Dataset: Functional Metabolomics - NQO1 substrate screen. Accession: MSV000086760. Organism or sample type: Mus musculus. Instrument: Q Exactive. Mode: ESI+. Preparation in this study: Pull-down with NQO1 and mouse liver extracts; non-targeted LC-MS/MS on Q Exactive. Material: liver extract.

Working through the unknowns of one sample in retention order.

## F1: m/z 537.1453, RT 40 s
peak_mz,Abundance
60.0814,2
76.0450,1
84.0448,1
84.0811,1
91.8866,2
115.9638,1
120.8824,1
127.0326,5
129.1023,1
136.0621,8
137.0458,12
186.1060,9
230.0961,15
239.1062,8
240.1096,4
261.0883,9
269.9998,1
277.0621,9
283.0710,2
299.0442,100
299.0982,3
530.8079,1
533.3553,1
Unassigned.

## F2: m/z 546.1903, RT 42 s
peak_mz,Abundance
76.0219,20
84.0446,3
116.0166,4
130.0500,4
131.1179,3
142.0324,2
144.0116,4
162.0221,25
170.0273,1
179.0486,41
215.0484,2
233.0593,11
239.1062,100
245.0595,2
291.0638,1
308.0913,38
Ranked ion formulas (unconfirmed): C26H32N3O8S+ 0.13.

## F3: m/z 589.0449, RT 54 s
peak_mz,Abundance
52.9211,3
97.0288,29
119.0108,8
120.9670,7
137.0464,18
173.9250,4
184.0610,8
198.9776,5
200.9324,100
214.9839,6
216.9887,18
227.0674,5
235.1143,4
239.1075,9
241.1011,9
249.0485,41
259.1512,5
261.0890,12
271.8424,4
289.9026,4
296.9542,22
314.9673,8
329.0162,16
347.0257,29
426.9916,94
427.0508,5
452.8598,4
[M+Na]+ of C15H24N2O17P2; a weak lead is Uridine diphosphate glucose, O=c1nc(O)ccn1C1OC(COP(=O)(O)OP(=O)(O)OC2OC(CO)C(O)C(O)C2O)C(O)C1O or something close to it.

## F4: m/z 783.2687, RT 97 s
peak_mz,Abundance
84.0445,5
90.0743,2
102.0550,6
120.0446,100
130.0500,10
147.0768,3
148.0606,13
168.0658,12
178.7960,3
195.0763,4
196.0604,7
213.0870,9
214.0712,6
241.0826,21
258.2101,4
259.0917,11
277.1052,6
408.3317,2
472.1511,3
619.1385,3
Tentative composition C32H43N6O17+. (p = 0.82).
Peak assignments: 84.0445: C4H6NO+ | 102.0550: C4H8NO2+ | 120.0446: C7H6NO+ | 130.0500: C5H8NO3+ | 148.0606: C5H10NO4+ | 168.0658: C8H10NO3+ | 196.0604: C9H10NO4+ | 213.0870: C9H13N2O4+ | 214.0712: C9H12NO5+ | 277.1052: C11H13N6O3+

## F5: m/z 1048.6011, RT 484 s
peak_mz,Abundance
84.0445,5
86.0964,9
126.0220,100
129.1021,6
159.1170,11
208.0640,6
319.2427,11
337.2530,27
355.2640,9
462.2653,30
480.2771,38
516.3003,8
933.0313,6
Not annotated.

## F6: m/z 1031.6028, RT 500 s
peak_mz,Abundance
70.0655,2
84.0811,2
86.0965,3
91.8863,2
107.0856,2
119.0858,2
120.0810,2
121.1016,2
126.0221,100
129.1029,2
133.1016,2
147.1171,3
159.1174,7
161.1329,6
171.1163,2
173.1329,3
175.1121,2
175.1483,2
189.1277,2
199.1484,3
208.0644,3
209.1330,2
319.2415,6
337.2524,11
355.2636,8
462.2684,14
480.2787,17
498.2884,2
No annotation.

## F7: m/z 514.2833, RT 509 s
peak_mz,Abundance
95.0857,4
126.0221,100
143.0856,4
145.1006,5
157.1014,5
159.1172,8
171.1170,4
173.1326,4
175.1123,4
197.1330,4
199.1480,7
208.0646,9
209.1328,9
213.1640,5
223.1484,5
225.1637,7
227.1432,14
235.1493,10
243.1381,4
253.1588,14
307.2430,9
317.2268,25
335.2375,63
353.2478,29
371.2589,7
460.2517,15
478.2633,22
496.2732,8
Tentatively 7-oxo-taurodeoxycholate, CC(CCC(=O)NCCS(=O)(=O)O)C1CCC2C3C(=O)CC4CC(O)CCC4(C)C3CC(O)C12C (C26H43NO7S, [M+H]+). (p = 0.53).
Ranked candidates for C26H43NO7S [M+H]+: 7-oxo-taurodeoxycholate, CC(CCC(=O)NCCS(=O)(=O)O)C1CCC2C3C(=O)CC4CC(O)CCC4(C)C3CC(O)C12C, p=0.53 | none of these, p=0.47
Peak assignments: 95.0857: C7H11+ | 126.0221: C2H8NO3S+ | 143.0856: C11H11+ | 145.1006: C11H13+ | 157.1014: C12H13+ | 159.1172: C12H15+ | 171.1170: C13H15+ | 199.1480: C15H19+ | 208.0646: C7H14NO4S+ | 209.1328: C16H17+ | 213.1640: C16H21+ | 223.1484: C17H19+ | 225.1637: C17H21+ | 227.1432: C16H19O+ | 235.1493: C18H19+ | 243.1381: C16H19O2+ | 253.1588: C18H21O+ | 307.2430: C23H31+ | 317.2268: C24H29+ | 335.2375: C24H31O+ | 353.2478: C24H33O2+ | 371.2589: C24H35O3+ | 460.2517: C26H38NO4S+ (loss of 3 H2O) | 478.2633: C26H40NO5S+ (loss of 2 H2O) | 496.2732: C26H42NO6S+ (loss of H2O)

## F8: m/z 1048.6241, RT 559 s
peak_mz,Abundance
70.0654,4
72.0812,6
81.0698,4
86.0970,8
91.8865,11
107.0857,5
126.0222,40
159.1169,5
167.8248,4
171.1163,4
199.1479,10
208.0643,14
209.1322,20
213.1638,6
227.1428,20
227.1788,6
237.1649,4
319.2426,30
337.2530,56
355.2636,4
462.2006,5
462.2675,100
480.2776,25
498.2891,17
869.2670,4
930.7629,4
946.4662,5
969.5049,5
Unknown.

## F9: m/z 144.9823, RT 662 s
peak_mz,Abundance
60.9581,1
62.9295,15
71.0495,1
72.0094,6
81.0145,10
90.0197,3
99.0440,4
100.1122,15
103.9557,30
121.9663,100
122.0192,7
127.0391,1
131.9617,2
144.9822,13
Reads as inorganic or metal-containing ion. This scan alone may not settle the call. (p = 0.78)

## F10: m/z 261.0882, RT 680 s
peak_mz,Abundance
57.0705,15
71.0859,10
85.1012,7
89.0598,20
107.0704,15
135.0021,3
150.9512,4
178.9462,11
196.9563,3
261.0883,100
Reads as inorganic or metal-containing ion. This scan alone may not settle the call. (p = 0.78)

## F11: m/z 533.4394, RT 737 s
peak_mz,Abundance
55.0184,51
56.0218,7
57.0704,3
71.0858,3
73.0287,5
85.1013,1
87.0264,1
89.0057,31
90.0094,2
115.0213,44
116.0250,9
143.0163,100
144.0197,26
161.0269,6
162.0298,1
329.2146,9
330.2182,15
Ranked ion formulas (unconfirmed): C34H61O2S+ 0.76. If right, neutral C34H60O2S, [M+H]+. Under C34H61O2S+: assigned ions: 143.0163 C6H7O2S+, 115.0213 C5H7OS+, 89.0057 C3H5OS+, 73.0287 C3H5O2+, 55.0184 C3H3O+.
